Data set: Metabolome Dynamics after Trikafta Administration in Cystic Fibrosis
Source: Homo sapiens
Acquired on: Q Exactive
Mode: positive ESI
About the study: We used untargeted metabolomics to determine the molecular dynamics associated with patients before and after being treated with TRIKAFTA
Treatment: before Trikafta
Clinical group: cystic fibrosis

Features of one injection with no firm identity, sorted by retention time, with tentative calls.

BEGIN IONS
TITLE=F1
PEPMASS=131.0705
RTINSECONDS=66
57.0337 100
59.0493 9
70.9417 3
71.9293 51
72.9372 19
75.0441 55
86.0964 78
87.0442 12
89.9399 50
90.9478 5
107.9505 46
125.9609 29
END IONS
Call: Small ions: 87.0442 C4H7O2+, 75.0441 C3H7O2+, 59.0493 C3H7O+, 57.0337 C3H5O+. Formula: undetermined. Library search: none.

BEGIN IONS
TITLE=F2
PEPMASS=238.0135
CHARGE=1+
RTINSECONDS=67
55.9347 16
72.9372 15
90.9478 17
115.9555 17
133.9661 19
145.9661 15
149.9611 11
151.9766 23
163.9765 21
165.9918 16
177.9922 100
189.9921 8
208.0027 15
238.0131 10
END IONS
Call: Likely inorganic or metal-containing ion. (p = 0.80)

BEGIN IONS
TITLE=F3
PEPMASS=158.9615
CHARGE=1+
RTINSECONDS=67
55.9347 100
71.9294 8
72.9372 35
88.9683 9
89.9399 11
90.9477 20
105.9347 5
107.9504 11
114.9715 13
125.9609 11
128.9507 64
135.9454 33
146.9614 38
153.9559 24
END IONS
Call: Likely inorganic or metal-containing ion. (p = 0.80)

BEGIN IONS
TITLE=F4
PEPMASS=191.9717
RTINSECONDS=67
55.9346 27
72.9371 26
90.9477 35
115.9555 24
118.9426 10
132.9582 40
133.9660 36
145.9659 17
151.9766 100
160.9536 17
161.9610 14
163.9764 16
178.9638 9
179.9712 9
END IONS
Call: Likely inorganic or metal-containing ion. (p = 0.80)

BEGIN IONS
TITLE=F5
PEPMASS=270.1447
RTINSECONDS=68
60.0252 3
70.0652 100 C4H8N+
71.0858 2
73.9867 3
116.0710 5 C5H10NO2+
127.0866 69 C6H11N2O+
155.0815 48 C7H11N2O2+
265.2105 4
270.1443 9 C12H20N3O4+ (precursor)
END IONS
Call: [M+H]+ of C12H19N3O4; probably Gly-Pro-Pro, NCC(=O)N1CCCC1C(=O)N1CCCC1C(=O)O or a near isomer. Class: Polypeptides. (p = 0.81).
Structure candidates for C12H19N3O4 [M+H]+, most likely first: Gly-Pro-Pro, NCC(=O)N1CCCC1C(=O)N1CCCC1C(=O)O: 0.81; none of these: 0.19

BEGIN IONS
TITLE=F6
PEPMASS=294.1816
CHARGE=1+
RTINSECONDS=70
76.9234 5
84.0808 100 C5H10N+
101.1073 5 C5H13N2+
129.1021 16 C6H13N2O+
130.0864 4 C6H12NO2+
294.1807 21 C15H24N3O3+ (precursor)
END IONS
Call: Tentatively Lysylphenylalanine, NCCCCC(N)C(=O)NC(Cc1ccccc1)C(=O)O or a related isomer (C15H23N3O3, [M+H]+). Class: Carboxylic acids and derivatives. (p = 0.58).
Structure candidates for C15H23N3O3 [M+H]+, most likely first: Lysylphenylalanine, NCCCCC(N)C(=O)NC(Cc1ccccc1)C(=O)O: 0.58; phenylalanyllysine, NCCCCC(NC(=O)C(N)Cc1ccccc1)C(=O)O: 0.06; none of these: 0.36

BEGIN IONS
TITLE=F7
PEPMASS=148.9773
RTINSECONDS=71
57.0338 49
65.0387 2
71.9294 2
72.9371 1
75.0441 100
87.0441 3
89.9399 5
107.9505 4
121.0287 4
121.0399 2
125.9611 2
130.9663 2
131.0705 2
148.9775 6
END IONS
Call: Formula: undetermined. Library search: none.

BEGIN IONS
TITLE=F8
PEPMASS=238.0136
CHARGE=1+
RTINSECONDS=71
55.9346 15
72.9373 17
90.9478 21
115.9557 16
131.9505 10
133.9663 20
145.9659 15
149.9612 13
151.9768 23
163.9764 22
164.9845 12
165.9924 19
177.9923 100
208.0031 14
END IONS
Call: Likely inorganic or metal-containing ion. (p = 0.80)

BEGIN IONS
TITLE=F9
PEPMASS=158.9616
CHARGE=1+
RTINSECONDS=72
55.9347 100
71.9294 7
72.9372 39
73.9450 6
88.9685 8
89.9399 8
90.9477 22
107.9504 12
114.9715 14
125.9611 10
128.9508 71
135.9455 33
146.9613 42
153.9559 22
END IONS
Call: Likely inorganic or metal-containing ion. (p = 0.80)

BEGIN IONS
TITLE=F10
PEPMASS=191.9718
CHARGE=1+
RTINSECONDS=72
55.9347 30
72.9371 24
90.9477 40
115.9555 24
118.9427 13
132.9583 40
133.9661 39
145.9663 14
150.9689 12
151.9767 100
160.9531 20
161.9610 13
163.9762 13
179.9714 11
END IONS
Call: Likely inorganic or metal-containing ion. (p = 0.80)

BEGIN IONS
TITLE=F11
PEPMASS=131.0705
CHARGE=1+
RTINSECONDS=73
57.0338 100 C3H5O+ loss of C3H6O2
59.0493 11 C3H7O+ loss of C3H4O2
71.9293 26
72.9372 9
75.0441 72 C3H7O2+ loss of C3H4O
83.0492 2
86.0963 2
87.0441 16 C4H7O2+ loss of C2H4O
89.9399 26
90.9478 2
107.9505 23
113.0798 2
125.9611 18
131.0702 3 C6H11O3+ (precursor)
END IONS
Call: Likely formula C6H10O3 ([M+H]+, ion C6H11O3+). (p = 0.90).
Structure candidates for C6H10O3 [M+H]+, most likely first: Diglycidyl ether, C(OCC1CO1)C1CO1: 0.34; 3-(3-hydroxyprop-2-enoxy)prop-1-en-1-ol, OC=CCOCC=CO: 0.09; none of these: 0.57

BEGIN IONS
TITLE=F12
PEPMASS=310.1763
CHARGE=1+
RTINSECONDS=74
70.0652 100 C4H8N+
75.8825 2
98.0600 16 C5H8NO+
116.0708 24 C5H10NO2+
126.0552 13 C6H8NO2+
167.1187 3
195.1121 9 C10H15N2O2+
213.1234 47 C10H17N2O3+ loss of C5H7NO
298.2604 3
310.1762 31 C15H24N3O4+ (precursor)
END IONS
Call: [M+H]+ of C15H23N3O4; probably Pro-Pro-Pro, O=C(O)C1CCCN1C(=O)C1CCCN1C(=O)C1CCCN1 or a near isomer. Class: Polypeptides. (p = 0.79).
Structure candidates for C15H23N3O4 [M+H]+, most likely first: Pro-Pro-Pro, O=C(O)C1CCCN1C(=O)C1CCCN1C(=O)C1CCCN1: 0.79; none of these: 0.21

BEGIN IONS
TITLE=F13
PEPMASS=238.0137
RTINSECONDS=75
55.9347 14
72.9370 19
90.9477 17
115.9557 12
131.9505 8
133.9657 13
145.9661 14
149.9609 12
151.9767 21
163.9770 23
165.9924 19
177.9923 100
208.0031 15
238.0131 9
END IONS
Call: Likely inorganic or metal-containing ion. (p = 0.80)

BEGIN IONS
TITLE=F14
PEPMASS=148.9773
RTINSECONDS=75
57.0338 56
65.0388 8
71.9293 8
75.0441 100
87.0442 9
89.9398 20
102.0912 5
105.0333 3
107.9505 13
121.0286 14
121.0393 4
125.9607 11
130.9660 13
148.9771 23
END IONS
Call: Mass differences fit H2O to 130.9660. Formula: undetermined. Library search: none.

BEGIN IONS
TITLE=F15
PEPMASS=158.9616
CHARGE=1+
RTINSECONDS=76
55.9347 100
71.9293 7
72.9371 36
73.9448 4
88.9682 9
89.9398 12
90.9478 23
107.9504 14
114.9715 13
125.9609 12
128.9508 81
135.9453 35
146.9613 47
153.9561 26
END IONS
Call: Likely inorganic or metal-containing ion. (p = 0.80)

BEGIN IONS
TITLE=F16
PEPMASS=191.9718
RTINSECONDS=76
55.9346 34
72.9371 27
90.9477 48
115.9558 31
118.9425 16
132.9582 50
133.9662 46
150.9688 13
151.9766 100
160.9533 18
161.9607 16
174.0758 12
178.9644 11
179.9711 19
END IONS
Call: Likely inorganic or metal-containing ion. (p = 0.80)

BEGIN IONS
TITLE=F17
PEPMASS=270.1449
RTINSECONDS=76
70.0652 100 C4H8N+
103.9177 4
115.8388 5
127.0866 65 C6H11N2O+
155.0815 47 C7H11N2O2+
270.1449 7 C12H20N3O4+ (precursor)
END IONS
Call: [M+H]+ of C12H19N3O4; probably Gly-Pro-Pro, NCC(=O)N1CCCC1C(=O)N1CCCC1C(=O)O or a near isomer. Class: Polypeptides. (p = 0.81).
Structure candidates for C12H19N3O4 [M+H]+, most likely first: Gly-Pro-Pro, NCC(=O)N1CCCC1C(=O)N1CCCC1C(=O)O: 0.81; none of these: 0.19

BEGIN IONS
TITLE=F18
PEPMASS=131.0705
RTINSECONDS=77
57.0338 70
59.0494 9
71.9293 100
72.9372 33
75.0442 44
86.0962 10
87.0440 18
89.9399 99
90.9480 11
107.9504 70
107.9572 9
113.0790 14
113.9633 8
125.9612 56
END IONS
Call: Small ions: 87.0440 C4H7O2+, 75.0442 C3H7O2+, 59.0494 C3H7O+, 57.0338 C3H5O+. Formula: undetermined. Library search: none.

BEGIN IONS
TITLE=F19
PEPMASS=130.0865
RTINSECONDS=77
53.9632 2
67.0547 3
69.0336 24 C4H5O+ loss of C2H7NO
71.9294 16
72.9369 6
74.0236 10 C2H4NO2+ loss of C4H8
84.0443 15 C4H6NO+ loss of C2H6O
84.0807 21 C5H10N+ loss of CH2O2
89.9401 16
107.9503 17
112.0757 100 C6H10NO+ loss of H2O
125.9608 13
130.0863 61 C6H12NO2+ (precursor)
END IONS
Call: Likely formula C6H11NO2 ([M+H]+, ion C6H12NO2+). (p = 0.90).
Structure candidates for C6H11NO2 [M+H]+, most likely first: 1-(2-Hydroxyethyl)pyrrolidin-2-one, O=C1CCCN1CCO: 0.48; none of these: 0.52

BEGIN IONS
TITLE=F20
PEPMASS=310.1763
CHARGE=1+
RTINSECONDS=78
56.9654 1
70.0652 100 C4H8N+
96.0509 1
98.0600 15 C5H8NO+
116.0707 15 C5H10NO2+
126.0553 11 C6H8NO2+
195.1129 8 C10H15N2O2+
212.7532 1
213.1233 45 C10H17N2O3+ loss of C5H7NO
310.1760 33 C15H24N3O4+ (precursor)
END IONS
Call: [M+H]+ of C15H23N3O4; probably Pro-Pro-Pro, O=C(O)C1CCCN1C(=O)C1CCCN1C(=O)C1CCCN1 or a near isomer. Class: Polypeptides. (p = 0.79).
Structure candidates for C15H23N3O4 [M+H]+, most likely first: Pro-Pro-Pro, O=C(O)C1CCCN1C(=O)C1CCCN1C(=O)C1CCCN1: 0.79; none of these: 0.21

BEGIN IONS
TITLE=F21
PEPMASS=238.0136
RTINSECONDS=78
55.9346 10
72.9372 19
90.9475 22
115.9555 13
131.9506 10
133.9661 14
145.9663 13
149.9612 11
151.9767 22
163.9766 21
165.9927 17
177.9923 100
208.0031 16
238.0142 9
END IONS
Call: Likely inorganic or metal-containing ion. (p = 0.80)

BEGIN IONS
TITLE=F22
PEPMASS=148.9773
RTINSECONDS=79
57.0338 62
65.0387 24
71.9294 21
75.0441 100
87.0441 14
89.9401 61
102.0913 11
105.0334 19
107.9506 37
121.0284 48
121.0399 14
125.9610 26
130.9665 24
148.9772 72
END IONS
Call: Likely inorganic or metal-containing ion. A better scan would help confirm this. (p = 0.78)

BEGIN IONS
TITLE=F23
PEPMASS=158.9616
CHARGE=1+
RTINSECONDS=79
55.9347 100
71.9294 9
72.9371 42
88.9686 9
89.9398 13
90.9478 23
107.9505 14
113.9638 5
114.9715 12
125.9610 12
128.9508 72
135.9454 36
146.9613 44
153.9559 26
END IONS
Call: Likely inorganic or metal-containing ion. (p = 0.80)

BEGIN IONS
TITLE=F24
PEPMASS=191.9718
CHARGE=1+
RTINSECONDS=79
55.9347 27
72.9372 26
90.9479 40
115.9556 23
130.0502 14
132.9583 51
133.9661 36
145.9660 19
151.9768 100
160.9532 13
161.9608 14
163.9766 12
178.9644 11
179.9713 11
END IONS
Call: Likely inorganic or metal-containing ion. (p = 0.80)

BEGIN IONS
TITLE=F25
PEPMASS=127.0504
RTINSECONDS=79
57.0338 5 C3H5O+ loss of C2H2N2O
64.0062 3 C3N2+•
67.9349 4
71.0494 4 C4H7O+ loss of CN2O
81.0331 5
81.0698 6
84.0444 12 C4H6NO+ loss of HNCO
109.0395 6 C5H5N2O+ loss of H2O
110.0238 29 C5H4NO2+ loss of NH3
127.0502 100 C5H7N2O2+ (precursor)
END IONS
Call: Likely Thymine, Cc1cnc(O)nc1O (C5H6N2O2, [M+H]+). Class: Diazines. (p = 0.84).
Structure candidates for C5H6N2O2 [M+H]+, most likely first: Thymine, Cc1cnc(O)nc1O: 0.84; none of these: 0.16

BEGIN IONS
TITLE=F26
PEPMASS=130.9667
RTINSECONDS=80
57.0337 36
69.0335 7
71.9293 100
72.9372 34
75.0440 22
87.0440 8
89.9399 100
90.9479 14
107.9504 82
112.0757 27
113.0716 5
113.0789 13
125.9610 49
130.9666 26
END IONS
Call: Likely inorganic or metal-containing ion. (p = 0.80)

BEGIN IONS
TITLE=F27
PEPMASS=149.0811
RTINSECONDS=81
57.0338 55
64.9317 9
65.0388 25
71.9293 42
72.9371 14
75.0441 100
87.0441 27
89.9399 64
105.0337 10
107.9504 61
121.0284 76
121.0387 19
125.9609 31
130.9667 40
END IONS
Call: Composition C6H13O4+; not identified further.

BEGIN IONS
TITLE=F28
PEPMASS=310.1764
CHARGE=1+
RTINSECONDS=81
70.0652 100 C4H8N+
98.0601 15 C5H8NO+
116.0707 15 C5H10NO2+
126.0550 10 C6H8NO2+
167.1181 2
195.1128 9 C10H15N2O2+
213.1234 41 C10H17N2O3+ loss of C5H7NO
217.1974 1
310.1761 33 C15H24N3O4+ (precursor)
END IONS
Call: [M+H]+ of C15H23N3O4; probably Pro-Pro-Pro, O=C(O)C1CCCN1C(=O)C1CCCN1C(=O)C1CCCN1 or a near isomer. Class: Polypeptides. (p = 0.79).
Structure candidates for C15H23N3O4 [M+H]+, most likely first: Pro-Pro-Pro, O=C(O)C1CCCN1C(=O)C1CCCN1C(=O)C1CCCN1: 0.79; none of these: 0.21

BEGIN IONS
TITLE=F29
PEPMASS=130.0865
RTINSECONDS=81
56.0496 5 C3H6N+ loss of C3H6O2
69.0338 21 C4H5O+ loss of C2H7NO
70.0651 6 C4H8N+ loss of C2H4O2
71.9294 19
72.9371 7
74.0237 12 C2H4NO2+ loss of C4H8
84.0444 18 C4H6NO+ loss of C2H6O
84.0808 32 C5H10N+ loss of CH2O2
85.0285 10 C4H5O2+ loss of C2H7N
89.9400 25
107.9506 19
112.0758 100 C6H10NO+ loss of H2O
125.9611 15
130.0863 69 C6H12NO2+ (precursor)
END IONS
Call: Likely formula C6H11NO2 ([M+H]+, ion C6H12NO2+). (p = 0.87).
Structure candidates for C6H11NO2 [M+H]+, most likely first: 1-(2-Hydroxyethyl)pyrrolidin-2-one, O=C1CCCN1CCO: 0.46; none of these: 0.54
